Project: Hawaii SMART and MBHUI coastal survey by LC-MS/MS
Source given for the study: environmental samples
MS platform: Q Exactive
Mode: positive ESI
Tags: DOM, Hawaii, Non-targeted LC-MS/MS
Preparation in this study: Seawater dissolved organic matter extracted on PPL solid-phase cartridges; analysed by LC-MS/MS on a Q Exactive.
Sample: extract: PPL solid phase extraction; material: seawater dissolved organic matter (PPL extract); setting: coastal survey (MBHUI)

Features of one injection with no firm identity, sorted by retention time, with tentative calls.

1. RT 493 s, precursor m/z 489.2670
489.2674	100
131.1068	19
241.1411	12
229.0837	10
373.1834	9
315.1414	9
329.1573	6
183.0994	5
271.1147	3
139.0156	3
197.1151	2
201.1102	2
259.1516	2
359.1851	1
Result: Main product ions: 373.1834 C16H30NaO8+, 329.1573 C14H26NaO7+, 241.1411 C11H22NaO4+, 197.1151 C9H18NaO3+, 183.0994 C8H16NaO3+, 131.1068 C7H15O2+. Ion C22H42NaO10+, likely [M+Na]+ of C22H42O10; structure open. Estimated probability 0.82.

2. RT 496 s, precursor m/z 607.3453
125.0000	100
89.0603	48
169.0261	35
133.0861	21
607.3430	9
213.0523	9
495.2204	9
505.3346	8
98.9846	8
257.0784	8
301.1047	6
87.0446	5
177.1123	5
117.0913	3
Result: Low-mass fragments fit 89.0603 C4H9O2+, 87.0446 C4H7O2+. Possible markers: 89.0603 (polyethylene glycol unit). Candidate ion formulas, none certain: C31H52NaO10+, score 0.36.

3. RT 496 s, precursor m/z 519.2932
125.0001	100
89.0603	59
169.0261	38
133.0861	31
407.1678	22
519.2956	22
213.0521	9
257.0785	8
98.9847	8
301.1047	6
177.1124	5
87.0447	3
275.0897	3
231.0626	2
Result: Low-mass fragments fit 89.0603 C4H9O2+. Possible markers: 89.0603 (polyethylene glycol unit). Candidate ion formulas, none certain: C27H44NaO8+, score 0.28.

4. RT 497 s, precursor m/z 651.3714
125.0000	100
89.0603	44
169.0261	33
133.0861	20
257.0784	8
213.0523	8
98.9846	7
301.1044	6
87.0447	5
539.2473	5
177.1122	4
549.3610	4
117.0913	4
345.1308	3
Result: Low-mass fragments fit 89.0603 C4H9O2+, 87.0447 C4H7O2+. Possible markers: 89.0603 (polyethylene glycol unit). Candidate ion formulas, none certain: C33H56NaO11+, score 0.36.

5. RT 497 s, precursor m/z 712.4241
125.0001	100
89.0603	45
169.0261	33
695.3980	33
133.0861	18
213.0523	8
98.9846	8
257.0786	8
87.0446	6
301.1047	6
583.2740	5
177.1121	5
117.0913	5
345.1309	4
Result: Candidate ion formulas, none certain: C35H63NNaO12+, score 0.57. The first would be C35H63NO12 as [M+Na]+. If C35H63NNaO12+: fragment formulas: 695.3980 C35H60NaO12+, 583.2740 C27H44NaO12+, 89.0603 C4H9O2+, 87.0446 C4H7O2+.

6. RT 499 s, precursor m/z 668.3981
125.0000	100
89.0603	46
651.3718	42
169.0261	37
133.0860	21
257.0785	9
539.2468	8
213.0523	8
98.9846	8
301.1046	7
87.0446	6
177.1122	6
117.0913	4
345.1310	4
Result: Low-mass fragments fit 89.0603 C4H9O2+, 87.0446 C4H7O2+. Possible markers: 89.0603 (polyethylene glycol unit). Candidate ion formulas, none certain: C33H59NNaO11+, score 0.36.

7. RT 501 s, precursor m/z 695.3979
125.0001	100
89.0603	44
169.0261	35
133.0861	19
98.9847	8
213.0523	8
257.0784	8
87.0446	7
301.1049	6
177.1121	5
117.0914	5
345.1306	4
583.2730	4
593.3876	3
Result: Low-mass fragments fit 89.0603 C4H9O2+, 87.0446 C4H7O2+. Possible markers: 89.0603 (polyethylene glycol unit). Candidate ion formulas, none certain: C35H60NaO12+, score 0.23.

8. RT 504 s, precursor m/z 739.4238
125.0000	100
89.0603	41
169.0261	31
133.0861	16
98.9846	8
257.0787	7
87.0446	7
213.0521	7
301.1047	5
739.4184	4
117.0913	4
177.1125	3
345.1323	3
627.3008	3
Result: Low-mass fragments fit 89.0603 C4H9O2+, 87.0446 C4H7O2+. Possible markers: 89.0603 (polyethylene glycol unit).

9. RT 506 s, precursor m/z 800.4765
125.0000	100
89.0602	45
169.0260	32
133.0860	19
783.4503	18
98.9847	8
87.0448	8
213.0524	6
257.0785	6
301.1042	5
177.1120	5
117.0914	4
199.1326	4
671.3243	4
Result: Low-mass fragments fit 89.0602 C4H9O2+, 87.0448 C4H7O2+. Possible markers: 89.0602 (polyethylene glycol unit).

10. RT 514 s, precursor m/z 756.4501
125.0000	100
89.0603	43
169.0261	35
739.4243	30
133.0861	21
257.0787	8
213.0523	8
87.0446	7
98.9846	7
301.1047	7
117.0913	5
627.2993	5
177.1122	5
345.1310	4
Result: Mass differences fit NH3 to 739.4243. Candidate ion formulas, none certain: C37H67NNaO13+, score 0.55. The first would be C37H67NO13 as [M+Na]+. If C37H67NNaO13+: fragments: 739.4243 C37H64NaO13+, 89.0603 C4H9O2+, 87.0446 C4H7O2+.

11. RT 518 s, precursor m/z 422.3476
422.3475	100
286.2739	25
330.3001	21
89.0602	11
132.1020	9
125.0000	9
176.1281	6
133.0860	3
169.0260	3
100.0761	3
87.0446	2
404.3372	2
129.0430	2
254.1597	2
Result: The ion is C22H48NO6+.

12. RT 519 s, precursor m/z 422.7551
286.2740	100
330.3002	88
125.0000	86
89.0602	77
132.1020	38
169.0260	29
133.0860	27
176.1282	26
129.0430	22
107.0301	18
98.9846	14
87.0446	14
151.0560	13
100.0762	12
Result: Low-mass fragments fit 132.1020 C6H14NO2+, 89.0602 C4H9O2+, 87.0446 C4H7O2+. Possible markers: 89.0602 (polyethylene glycol unit).

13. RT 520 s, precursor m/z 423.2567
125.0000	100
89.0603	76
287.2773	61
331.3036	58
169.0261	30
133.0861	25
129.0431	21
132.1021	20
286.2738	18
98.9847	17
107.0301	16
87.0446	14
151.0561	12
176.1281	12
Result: Low-mass fragments fit 132.1021 C6H14NO2+, 89.0603 C4H9O2+, 87.0446 C4H7O2+. Possible markers: 89.0603 (polyethylene glycol unit).

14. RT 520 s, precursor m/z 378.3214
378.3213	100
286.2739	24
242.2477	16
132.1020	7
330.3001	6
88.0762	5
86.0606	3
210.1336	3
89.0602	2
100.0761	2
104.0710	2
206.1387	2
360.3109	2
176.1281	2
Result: Fragment formulas: 242.2477 C15H32NO+, 132.1020 C6H14NO2+, 88.0762 C4H10NO+. Ion C20H44NO5+, likely [M]+ of C20H44NO5; structure open. Estimated probability 0.81.
Chance of each structure for C20H44NO5 [M]+: CCCCCCCCCCCC[N+](CCO)(CC(O)CO)CC(O)CO (in silico) 16%; something else 84%

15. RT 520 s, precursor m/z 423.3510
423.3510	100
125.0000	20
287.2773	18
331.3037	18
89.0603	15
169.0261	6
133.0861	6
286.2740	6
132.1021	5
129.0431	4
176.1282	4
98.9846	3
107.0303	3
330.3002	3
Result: Ion formula probably C22H48NO6+. What was isolated is the M+1 isotope of that ion.
